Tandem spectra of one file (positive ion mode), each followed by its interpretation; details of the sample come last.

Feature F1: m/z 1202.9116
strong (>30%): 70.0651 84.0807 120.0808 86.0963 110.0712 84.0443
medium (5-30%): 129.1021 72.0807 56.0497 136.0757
Small ions: 136.0757 C8H10NO+, 129.1021 C6H13N2O+, 120.0808 C8H10N+, 110.0712 C5H8N3+, 86.0963 C5H12N+, 84.0807 C5H10N+, 84.0443 C4H6NO+, 72.0807 C4H10N+, 70.0651 C4H8N+, 56.0497 C3H6N+. Eluted at 4.7 min.

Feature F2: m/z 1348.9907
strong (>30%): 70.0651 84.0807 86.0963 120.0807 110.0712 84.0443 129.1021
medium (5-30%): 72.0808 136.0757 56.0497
Small ions: 136.0757 C8H10NO+, 129.1021 C6H13N2O+, 120.0807 C8H10N+, 110.0712 C5H8N3+, 86.0963 C5H12N+, 84.0807 C5H10N+, 84.0443 C4H6NO+, 72.0808 C4H10N+, 70.0651 C4H8N+, 56.0497 C3H6N+. Eluted at 5.0 min.

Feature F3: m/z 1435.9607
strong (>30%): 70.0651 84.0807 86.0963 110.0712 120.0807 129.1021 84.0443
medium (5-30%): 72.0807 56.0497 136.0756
Small ions: 136.0756 C8H10NO+, 129.1021 C6H13N2O+, 120.0807 C8H10N+, 110.0712 C5H8N3+, 86.0963 C5H12N+, 84.0807 C5H10N+, 84.0443 C4H6NO+, 72.0807 C4H10N+, 70.0651 C4H8N+, 56.0497 C3H6N+. Eluted at 5.4 min.

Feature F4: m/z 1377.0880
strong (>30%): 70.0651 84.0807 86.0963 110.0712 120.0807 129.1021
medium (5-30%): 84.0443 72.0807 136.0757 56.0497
Small ions: 136.0757 C8H10NO+, 129.1021 C6H13N2O+, 120.0807 C8H10N+, 110.0712 C5H8N3+, 86.0963 C5H12N+, 84.0807 C5H10N+, 84.0443 C4H6NO+, 72.0807 C4H10N+, 70.0651 C4H8N+, 56.0497 C3H6N+. Eluted at 5.1 min.

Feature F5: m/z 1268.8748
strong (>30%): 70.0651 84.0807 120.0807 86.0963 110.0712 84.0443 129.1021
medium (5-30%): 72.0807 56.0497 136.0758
Small ions: 136.0758 C8H10NO+, 129.1021 C6H13N2O+, 120.0807 C8H10N+, 110.0712 C5H8N3+, 86.0963 C5H12N+, 84.0807 C5H10N+, 84.0443 C4H6NO+, 72.0807 C4H10N+, 70.0651 C4H8N+, 56.0497 C3H6N+. Eluted at 4.9 min.

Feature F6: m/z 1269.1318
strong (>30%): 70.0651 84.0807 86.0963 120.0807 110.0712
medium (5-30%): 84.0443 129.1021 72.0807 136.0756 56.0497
Small ions: 136.0756 C8H10NO+, 129.1021 C6H13N2O+, 120.0807 C8H10N+, 110.0712 C5H8N3+, 86.0963 C5H12N+, 84.0807 C5H10N+, 84.0443 C4H6NO+, 72.0807 C4H10N+, 70.0651 C4H8N+, 56.0497 C3H6N+. Eluted at 4.8 min.

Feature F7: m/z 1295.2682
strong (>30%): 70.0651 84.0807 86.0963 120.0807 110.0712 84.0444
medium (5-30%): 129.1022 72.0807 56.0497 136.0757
Small ions: 136.0757 C8H10NO+, 129.1022 C6H13N2O+, 120.0807 C8H10N+, 110.0712 C5H8N3+, 86.0963 C5H12N+, 84.0807 C5H10N+, 84.0444 C4H6NO+, 72.0807 C4H10N+, 70.0651 C4H8N+, 56.0497 C3H6N+. Eluted at 5.5 min.

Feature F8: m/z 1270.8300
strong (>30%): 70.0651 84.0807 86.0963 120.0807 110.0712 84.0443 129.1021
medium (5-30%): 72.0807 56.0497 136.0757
Small ions: 136.0757 C8H10NO+, 129.1021 C6H13N2O+, 120.0807 C8H10N+, 110.0712 C5H8N3+, 86.0963 C5H12N+, 84.0807 C5H10N+, 84.0443 C4H6NO+, 72.0807 C4H10N+, 70.0651 C4H8N+, 56.0497 C3H6N+. Eluted at 4.7 min.

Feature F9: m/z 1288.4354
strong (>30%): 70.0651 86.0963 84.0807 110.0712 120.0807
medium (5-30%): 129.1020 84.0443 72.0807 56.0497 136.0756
Small ions: 136.0756 C8H10NO+, 129.1020 C6H13N2O+, 120.0807 C8H10N+, 110.0712 C5H8N3+, 86.0963 C5H12N+, 84.0807 C5H10N+, 84.0443 C4H6NO+, 72.0807 C4H10N+, 70.0651 C4H8N+, 56.0497 C3H6N+. Eluted at 4.7 min.

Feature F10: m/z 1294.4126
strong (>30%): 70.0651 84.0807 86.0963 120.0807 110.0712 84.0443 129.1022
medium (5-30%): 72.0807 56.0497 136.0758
Small ions: 136.0758 C8H10NO+, 129.1022 C6H13N2O+, 120.0807 C8H10N+, 110.0712 C5H8N3+, 86.0963 C5H12N+, 84.0807 C5H10N+, 84.0443 C4H6NO+, 72.0807 C4H10N+, 70.0651 C4H8N+, 56.0497 C3H6N+. Eluted at 5.3 min.

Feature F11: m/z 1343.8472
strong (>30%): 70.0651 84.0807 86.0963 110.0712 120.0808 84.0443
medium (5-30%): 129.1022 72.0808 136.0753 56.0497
Small ions: 136.0753 C8H10NO+, 129.1022 C6H13N2O+, 120.0808 C8H10N+, 110.0712 C5H8N3+, 86.0963 C5H12N+, 84.0807 C5H10N+, 84.0443 C4H6NO+, 72.0808 C4H10N+, 70.0651 C4H8N+, 56.0497 C3H6N+. Eluted at 4.7 min.

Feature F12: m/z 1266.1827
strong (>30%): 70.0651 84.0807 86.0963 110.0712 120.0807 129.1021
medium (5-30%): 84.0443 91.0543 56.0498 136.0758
Small ions: 136.0758 C8H10NO+, 129.1021 C6H13N2O+, 120.0807 C8H10N+, 110.0712 C5H8N3+, 91.0543 C7H7+, 86.0963 C5H12N+, 84.0807 C5H10N+, 84.0443 C4H6NO+, 70.0651 C4H8N+, 56.0498 C3H6N+. Eluted at 4.8 min.

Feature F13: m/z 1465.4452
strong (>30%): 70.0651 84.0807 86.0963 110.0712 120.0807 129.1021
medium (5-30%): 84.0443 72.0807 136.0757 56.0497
Small ions: 136.0757 C8H10NO+, 129.1021 C6H13N2O+, 120.0807 C8H10N+, 110.0712 C5H8N3+, 86.0963 C5H12N+, 84.0807 C5H10N+, 84.0443 C4H6NO+, 72.0807 C4H10N+, 70.0651 C4H8N+, 56.0497 C3H6N+. Eluted at 5.1 min.

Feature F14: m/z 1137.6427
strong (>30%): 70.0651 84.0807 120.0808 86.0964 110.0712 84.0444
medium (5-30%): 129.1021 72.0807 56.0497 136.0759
Small ions: 136.0759 C8H10NO+, 129.1021 C6H13N2O+, 120.0808 C8H10N+, 110.0712 C5H8N3+, 86.0964 C5H12N+, 84.0807 C5H10N+, 84.0444 C4H6NO+, 72.0807 C4H10N+, 70.0651 C4H8N+, 56.0497 C3H6N+. Eluted at 4.8 min.

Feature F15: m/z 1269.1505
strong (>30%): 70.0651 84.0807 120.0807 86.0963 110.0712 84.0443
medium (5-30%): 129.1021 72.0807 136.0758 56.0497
Small ions: 136.0758 C8H10NO+, 129.1021 C6H13N2O+, 120.0807 C8H10N+, 110.0712 C5H8N3+, 86.0963 C5H12N+, 84.0807 C5H10N+, 84.0443 C4H6NO+, 72.0807 C4H10N+, 70.0651 C4H8N+, 56.0497 C3H6N+. Eluted at 5.3 min.

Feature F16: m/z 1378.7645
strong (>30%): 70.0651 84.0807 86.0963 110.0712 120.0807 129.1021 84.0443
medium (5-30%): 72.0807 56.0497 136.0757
Small ions: 136.0757 C8H10NO+, 129.1021 C6H13N2O+, 120.0807 C8H10N+, 110.0712 C5H8N3+, 86.0963 C5H12N+, 84.0807 C5H10N+, 84.0443 C4H6NO+, 72.0807 C4H10N+, 70.0651 C4H8N+, 56.0497 C3H6N+. Eluted at 5.0 min.

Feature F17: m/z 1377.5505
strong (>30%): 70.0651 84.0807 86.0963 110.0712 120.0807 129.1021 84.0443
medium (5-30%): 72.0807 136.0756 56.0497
Small ions: 136.0756 C8H10NO+, 129.1021 C6H13N2O+, 120.0807 C8H10N+, 110.0712 C5H8N3+, 86.0963 C5H12N+, 84.0807 C5H10N+, 84.0443 C4H6NO+, 72.0807 C4H10N+, 70.0651 C4H8N+, 56.0497 C3H6N+. Eluted at 5.1 min.

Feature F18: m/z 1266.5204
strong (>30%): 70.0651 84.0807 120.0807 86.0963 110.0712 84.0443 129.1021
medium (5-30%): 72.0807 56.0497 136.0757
Small ions: 136.0757 C8H10NO+, 129.1021 C6H13N2O+, 120.0807 C8H10N+, 110.0712 C5H8N3+, 86.0963 C5H12N+, 84.0807 C5H10N+, 84.0443 C4H6NO+, 72.0807 C4H10N+, 70.0651 C4H8N+, 56.0497 C3H6N+. Eluted at 4.9 min.

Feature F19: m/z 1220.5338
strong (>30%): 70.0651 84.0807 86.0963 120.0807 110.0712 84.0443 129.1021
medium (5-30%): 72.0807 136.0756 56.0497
Small ions: 136.0756 C8H10NO+, 129.1021 C6H13N2O+, 120.0807 C8H10N+, 110.0712 C5H8N3+, 86.0963 C5H12N+, 84.0807 C5H10N+, 84.0443 C4H6NO+, 72.0807 C4H10N+, 70.0651 C4H8N+, 56.0497 C3H6N+. Eluted at 5.5 min.

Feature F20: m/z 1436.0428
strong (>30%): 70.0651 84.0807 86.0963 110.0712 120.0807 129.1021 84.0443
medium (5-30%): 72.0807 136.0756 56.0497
Small ions: 136.0756 C8H10NO+, 129.1021 C6H13N2O+, 120.0807 C8H10N+, 110.0712 C5H8N3+, 86.0963 C5H12N+, 84.0807 C5H10N+, 84.0443 C4H6NO+, 72.0807 C4H10N+, 70.0651 C4H8N+, 56.0497 C3H6N+. Eluted at 5.2 min.

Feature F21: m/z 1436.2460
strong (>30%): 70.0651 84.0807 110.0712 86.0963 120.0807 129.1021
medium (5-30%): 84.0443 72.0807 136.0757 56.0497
Small ions: 136.0757 C8H10NO+, 129.1021 C6H13N2O+, 120.0807 C8H10N+, 110.0712 C5H8N3+, 86.0963 C5H12N+, 84.0807 C5H10N+, 84.0443 C4H6NO+, 72.0807 C4H10N+, 70.0651 C4H8N+, 56.0497 C3H6N+. Eluted at 5.4 min.

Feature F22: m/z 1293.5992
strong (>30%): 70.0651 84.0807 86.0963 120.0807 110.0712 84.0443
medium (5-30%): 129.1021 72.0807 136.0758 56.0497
Small ions: 136.0758 C8H10NO+, 129.1021 C6H13N2O+, 120.0807 C8H10N+, 110.0712 C5H8N3+, 86.0963 C5H12N+, 84.0807 C5H10N+, 84.0443 C4H6NO+, 72.0807 C4H10N+, 70.0651 C4H8N+, 56.0497 C3H6N+. Eluted at 4.9 min.

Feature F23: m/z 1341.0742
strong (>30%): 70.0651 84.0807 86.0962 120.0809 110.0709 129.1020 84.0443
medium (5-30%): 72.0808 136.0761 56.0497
Small ions: 129.1020 C6H13N2O+, 120.0809 C8H10N+, 110.0709 C5H8N3+, 86.0962 C5H12N+, 84.0807 C5H10N+, 84.0443 C4H6NO+, 72.0808 C4H10N+, 70.0651 C4H8N+, 56.0497 C3H6N+. Eluted at 5.0 min.

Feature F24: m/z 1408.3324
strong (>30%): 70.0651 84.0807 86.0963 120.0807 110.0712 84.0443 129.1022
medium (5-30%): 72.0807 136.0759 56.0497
Small ions: 136.0759 C8H10NO+, 129.1022 C6H13N2O+, 120.0807 C8H10N+, 110.0712 C5H8N3+, 86.0963 C5H12N+, 84.0807 C5H10N+, 84.0443 C4H6NO+, 72.0807 C4H10N+, 70.0651 C4H8N+, 56.0497 C3H6N+. Eluted at 5.3 min.

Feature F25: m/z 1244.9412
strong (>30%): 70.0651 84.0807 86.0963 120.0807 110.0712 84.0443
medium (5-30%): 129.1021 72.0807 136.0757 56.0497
Small ions: 136.0757 C8H10NO+, 129.1021 C6H13N2O+, 120.0807 C8H10N+, 110.0712 C5H8N3+, 86.0963 C5H12N+, 84.0807 C5H10N+, 84.0443 C4H6NO+, 72.0807 C4H10N+, 70.0651 C4H8N+, 56.0497 C3H6N+. Eluted at 5.2 min.

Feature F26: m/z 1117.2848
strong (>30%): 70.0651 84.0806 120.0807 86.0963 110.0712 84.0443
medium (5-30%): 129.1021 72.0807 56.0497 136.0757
Small ions: 136.0757 C8H10NO+, 129.1021 C6H13N2O+, 120.0807 C8H10N+, 110.0712 C5H8N3+, 86.0963 C5H12N+, 84.0806 C5H10N+, 84.0443 C4H6NO+, 72.0807 C4H10N+, 70.0651 C4H8N+, 56.0497 C3H6N+. Eluted at 4.7 min.

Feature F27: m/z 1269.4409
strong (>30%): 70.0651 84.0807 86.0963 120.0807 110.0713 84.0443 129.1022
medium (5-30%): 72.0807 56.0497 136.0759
Small ions: 136.0759 C8H10NO+, 129.1022 C6H13N2O+, 120.0807 C8H10N+, 110.0713 C5H8N3+, 86.0963 C5H12N+, 84.0807 C5H10N+, 84.0443 C4H6NO+, 72.0807 C4H10N+, 70.0651 C4H8N+, 56.0497 C3H6N+. Eluted at 5.5 min.

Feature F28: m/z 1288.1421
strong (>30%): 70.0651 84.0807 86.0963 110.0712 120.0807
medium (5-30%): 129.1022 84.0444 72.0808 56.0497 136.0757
Small ions: 136.0757 C8H10NO+, 129.1022 C6H13N2O+, 120.0807 C8H10N+, 110.0712 C5H8N3+, 86.0963 C5H12N+, 84.0807 C5H10N+, 84.0444 C4H6NO+, 72.0808 C4H10N+, 70.0651 C4H8N+, 56.0497 C3H6N+. Eluted at 4.7 min.

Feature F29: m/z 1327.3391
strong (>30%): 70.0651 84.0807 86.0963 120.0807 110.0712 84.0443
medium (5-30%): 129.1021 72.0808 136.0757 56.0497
Small ions: 136.0757 C8H10NO+, 129.1021 C6H13N2O+, 120.0807 C8H10N+, 110.0712 C5H8N3+, 86.0963 C5H12N+, 84.0807 C5H10N+, 84.0443 C4H6NO+, 72.0808 C4H10N+, 70.0651 C4H8N+, 56.0497 C3H6N+. Eluted at 4.9 min.

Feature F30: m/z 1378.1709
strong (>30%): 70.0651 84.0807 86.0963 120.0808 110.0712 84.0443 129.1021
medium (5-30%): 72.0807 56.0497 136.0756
Small ions: 136.0756 C8H10NO+, 129.1021 C6H13N2O+, 120.0808 C8H10N+, 110.0712 C5H8N3+, 86.0963 C5H12N+, 84.0807 C5H10N+, 84.0443 C4H6NO+, 72.0807 C4H10N+, 70.0651 C4H8N+, 56.0497 C3H6N+. Eluted at 5.5 min.

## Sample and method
Organism: Mus musculus
MS platform: Q Exactive
Extract: 70% methanol
Material: blood serum
Genotype: wild type
Data set: BAAT knockout mouse metabolome
